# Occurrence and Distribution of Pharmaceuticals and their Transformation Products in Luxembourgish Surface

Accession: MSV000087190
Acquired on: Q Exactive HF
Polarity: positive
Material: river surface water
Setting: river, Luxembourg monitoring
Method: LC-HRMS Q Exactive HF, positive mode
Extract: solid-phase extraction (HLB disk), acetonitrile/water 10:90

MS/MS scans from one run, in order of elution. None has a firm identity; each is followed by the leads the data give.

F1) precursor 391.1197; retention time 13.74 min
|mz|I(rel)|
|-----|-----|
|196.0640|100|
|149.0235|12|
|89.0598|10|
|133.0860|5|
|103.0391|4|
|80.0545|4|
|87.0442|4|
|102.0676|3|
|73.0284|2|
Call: Possibly a dimer of the ion at 196.0640. Ranked ion formulas (unconfirmed): C14H24N4O5PS+ 0.18. Low-mass fragments fit 133.0860 C6H13O3+, 89.0598 C4H9O2+.

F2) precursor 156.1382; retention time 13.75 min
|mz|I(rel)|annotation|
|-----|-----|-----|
|58.0653|100|C3H8N+ (C6H10O lost)|
|156.1384|63|C9H18NO+ (precursor)|
|83.0491|7|C5H7O+ (C4H11N lost)|
|108.0443|6||
|92.0495|5||
|114.0912|3||
|97.0650|2||
|138.0912|2||
|110.0602|2||
Call: Tentatively Triacetonamine, CC1(C)CC(=O)CC(C)(C)N1 or a related isomer (C9H17NO, [M+H]+). Class: Piperidines.
Chance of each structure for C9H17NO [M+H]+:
- 0.44 Triacetonamine, CC1(C)CC(=O)CC(C)(C)N1
- 0.56 something else

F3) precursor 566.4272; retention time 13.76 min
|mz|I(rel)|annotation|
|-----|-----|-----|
|566.4271|100|C30H56N5O5+ (precursor)|
|548.4172|90|C30H54N5O4+ (H2O lost)|
|435.3325|40|C24H43N4O3+ (C6H13NO2 lost)|
|322.2483|36|C18H32N3O2+|
|209.1647|34|C12H21N2O+|
|114.0914|18|C6H12NO+|
|453.3431|13|C24H45N4O4+ (C6H11NO lost)|
|228.1592|12|C12H22NO3+|
|341.2428|10|C18H33N2O4+|
|339.2748|8|C18H35N4O2+|
|226.1912|7|C12H24N3O+|
|96.0808|7|C6H10N+|
|340.2589|4||
|452.3592|3||
|321.2644|3||
|227.1752|3||
|434.3484|3||
|210.1487|3||
Call: [M+H]+ of C30H55N5O5; best candidate, uncertain: O=C1CCCCCNC(=O)CCCCCNC(=O)CCCCCNC(=O)CCCCCNC(=O)CCCCCN1.
Chance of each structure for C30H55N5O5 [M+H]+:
- 0.58 O=C1CCCCCNC(=O)CCCCCNC(=O)CCCCCNC(=O)CCCCCNC(=O)CCCCCN1
- 0.42 something else

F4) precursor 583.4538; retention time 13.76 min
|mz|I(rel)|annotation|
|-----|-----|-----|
|566.4273|100|C30H56N5O5+ (NH3 lost)|
|548.4175|71|C30H54N5O4+ (H2O + NH3 lost)|
|435.3328|20|C24H43N4O3+ (C6H16N2O2 lost)|
|322.2485|10|C18H32N3O2+|
|209.1648|8|C12H21N2O+|
|453.3423|7|C24H45N4O4+ (C6H14N2O lost)|
|89.0597|7||
|133.0858|5||
|87.0440|4||
|341.2420|4||
|301.6960|3||
|228.1599|2||
Call: Ion C30H59N6O5+, likely [M+NH4]+ of C30H55N5O5; structure open.
Chance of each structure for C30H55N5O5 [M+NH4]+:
- 0.49 O=C1CCCCCNC(=O)CCCCCNC(=O)CCCCCNC(=O)CCCCCNC(=O)CCCCCN1
- 0.51 something else

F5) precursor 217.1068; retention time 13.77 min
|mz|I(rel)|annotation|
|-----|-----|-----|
|217.1058|100|C10H17O5+ (precursor)|
|155.0703|71|C8H11O3+ (C2H6O2 lost)|
|173.0809|48|C8H13O4+ (C2H4O lost)|
|111.0441|29|C6H7O2+ (C4H10O3 lost)|
|129.0547|9|C6H9O3+ (C4H8O2 lost)|
|89.0597|9|C4H9O2+ (C6H8O3 lost)|
|199.0964|6|C10H15O4+ (H2O lost)|
|101.0598|5|C5H9O2+ (C5H8O3 lost)|
|83.0491|4|C5H7O+ (C5H10O4 lost)|
|83.0855|4|C6H11+ (C4H6O5 lost)|
|171.1166|3||
|85.0648|3|C5H9O+ (C5H8O4 lost)|
|107.0855|2||
|175.1118|2||
|189.1276|2||
|175.0757|2||
|127.0754|2||
|111.0806|2||
Call: Tentatively Lactone G (AA-DEG), O=C1CCCCC(=O)OCCOCCO1 or a related isomer (C10H16O5, [M+H]+).
Chance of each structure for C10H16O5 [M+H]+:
- 0.46 Lactone G (AA-DEG), O=C1CCCCC(=O)OCCOCCO1
- 0.54 something else

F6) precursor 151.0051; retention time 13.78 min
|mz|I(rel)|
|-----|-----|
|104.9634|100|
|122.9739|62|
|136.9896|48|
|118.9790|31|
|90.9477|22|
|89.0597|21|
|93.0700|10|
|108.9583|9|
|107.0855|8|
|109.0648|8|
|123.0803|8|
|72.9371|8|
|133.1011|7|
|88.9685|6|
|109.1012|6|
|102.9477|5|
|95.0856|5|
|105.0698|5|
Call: Likely inorganic or metal-containing ion.

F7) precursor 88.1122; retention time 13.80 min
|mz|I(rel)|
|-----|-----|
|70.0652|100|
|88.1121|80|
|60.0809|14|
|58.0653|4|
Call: Ion C5H14N+, likely [M+H]+ of C5H13N; structure open.

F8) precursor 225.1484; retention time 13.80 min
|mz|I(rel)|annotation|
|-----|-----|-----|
|181.0720|100||
|141.0911|71|C8H13O2+ (C5H8O lost)|
|99.0441|51|C5H7O2+ (C8H14O lost)|
|225.1487|49|C13H21O3+ (precursor)|
|207.1380|48|C13H19O2+ (H2O lost)|
|123.0805|34|C8H11O+ (C5H10O2 lost)|
|149.0961|34|C10H13O+ (C3H8O2 lost)|
|169.0861|26|C9H13O3+ (C4H8 lost)|
|109.0651|25|C7H9O+ (C6H12O2 lost)|
|165.1277|22|C11H17O+ (C2H4O2 lost)|
|207.1017|21||
|161.1325|20|C12H17+ (CH2O2 + H2O lost)|
|183.1380|20|C11H19O2+ (C2H2O lost)|
|85.0284|19|C4H5O2+ (C9H16O lost)|
|167.1069|18|C10H15O2+ (C3H6O lost)|
|112.0757|17||
|121.1012|17|C9H13+ (C4H8O3 lost)|
|147.1167|15|C11H15+ (C2H6O3 lost)|
Call: Ion C13H21O3+, likely [M+H]+ of C13H20O3; structure open.

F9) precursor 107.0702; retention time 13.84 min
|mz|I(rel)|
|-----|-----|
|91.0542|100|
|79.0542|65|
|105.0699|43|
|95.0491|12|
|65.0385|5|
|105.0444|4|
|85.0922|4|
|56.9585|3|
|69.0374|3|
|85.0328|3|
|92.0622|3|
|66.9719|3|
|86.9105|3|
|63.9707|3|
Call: Tentative composition C4H11O3+. The call may need more than this one scan.

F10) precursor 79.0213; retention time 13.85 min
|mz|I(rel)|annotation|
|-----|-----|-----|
|79.0212|100|C2H7OS+ (precursor)|
|63.9978|53||
|61.0108|19|C2H5S+ (H2O lost)|
|62.0186|4||
|62.9901|2||
Call: Best structure, with high confidence: Dimethyl sulfoxide, C[S+](C)[O-] (C2H6OS, [M+H]+).
Chance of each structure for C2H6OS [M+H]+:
- 0.90 Dimethyl sulfoxide, C[S+](C)[O-]
- 0.10 something else

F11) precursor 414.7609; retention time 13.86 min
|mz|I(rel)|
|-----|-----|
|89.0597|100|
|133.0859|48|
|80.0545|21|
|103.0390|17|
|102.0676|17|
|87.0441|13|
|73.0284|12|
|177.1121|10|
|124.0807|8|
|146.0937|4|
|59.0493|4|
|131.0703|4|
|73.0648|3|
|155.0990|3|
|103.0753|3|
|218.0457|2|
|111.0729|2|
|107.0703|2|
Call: Low-mass fragments fit 103.0390 C4H7O3+, 89.0597 C4H9O2+, 87.0441 C4H7O2+, 73.0284 C3H5O2+.

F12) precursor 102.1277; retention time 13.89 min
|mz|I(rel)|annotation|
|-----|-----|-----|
|102.1277|100|C6H16N+ (precursor)|
|74.0964|11|C4H12N+ (C2H4 lost)|
|58.0652|6|C3H8N+ (C3H8 lost)|
|74.0600|3||
|72.0807|2|C4H10N+ (C2H6 lost)|
|85.0284|1||
|57.0700|1|C4H9+ (C2H7N lost)|
|60.0445|1||
|56.0497|1||
Call: Likely Triethylamine, CCN(CC)CC (C6H15N, [M+H]+). Class: Organonitrogen compounds.
Chance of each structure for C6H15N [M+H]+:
- 0.76 Triethylamine, CCN(CC)CC
- 0.24 something else

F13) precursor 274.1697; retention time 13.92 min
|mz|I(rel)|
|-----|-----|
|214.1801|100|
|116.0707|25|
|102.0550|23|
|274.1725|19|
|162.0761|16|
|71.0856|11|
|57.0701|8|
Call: Low-mass fragments fit 71.0856 C5H11+, 57.0701 C4H9+.

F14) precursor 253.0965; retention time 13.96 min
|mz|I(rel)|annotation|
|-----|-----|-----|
|210.0913|100|C14H12NO+ (HNCO lost)|
|180.0808|75|C13H10N+ (C2H3NO2 lost)|
|208.0758|11|C14H10NO+ (CH3NO lost)|
|182.0965|9|C13H12N+ (C2HNO2 lost)|
|253.0968|9|C15H13N2O2+ (precursor)|
|236.0703|3||
|59.0494|2||
Call: [M+H]+ of C15H12N2O2; best candidate, uncertain: Oxcarbazepine, NC(=O)N1c2ccccc2CC(=O)c2ccccc21. Class: Benzazepines.
Chance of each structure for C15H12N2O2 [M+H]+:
- 0.61 Oxcarbazepine, NC(=O)N1c2ccccc2CC(=O)c2ccccc21
- 0.19 Carbamazepine-10,11-epoxide, NC(=O)N1c2ccccc2C2OC2c2ccccc21
- 0.20 something else

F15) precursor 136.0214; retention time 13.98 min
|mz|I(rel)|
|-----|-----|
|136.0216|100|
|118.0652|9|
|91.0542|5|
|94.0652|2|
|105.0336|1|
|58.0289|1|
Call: Tentative composition C7H6NS+. The call may need more than this one scan.
